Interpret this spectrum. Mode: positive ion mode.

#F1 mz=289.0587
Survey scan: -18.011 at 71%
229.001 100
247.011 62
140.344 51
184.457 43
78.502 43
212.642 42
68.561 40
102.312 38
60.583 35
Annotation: Best ion formula, uncertain: C11H14ClN2O5+. Some main peaks are unassigned, so the spectrum may be mixed. RT = 1.8 min

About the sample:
Organism: Homo sapiens
MS platform: Thermo Scientific Q Exactive Orbitrap
This injection: material: cerebrospinal fluid; treatment: intracerebroventricular transplantation of allogeneic neural stem cells; time: run-in end (before transplantation); method: lipidomics positive mode; clinical group: secondary progressive multiple sclerosis; time group: REND
Study: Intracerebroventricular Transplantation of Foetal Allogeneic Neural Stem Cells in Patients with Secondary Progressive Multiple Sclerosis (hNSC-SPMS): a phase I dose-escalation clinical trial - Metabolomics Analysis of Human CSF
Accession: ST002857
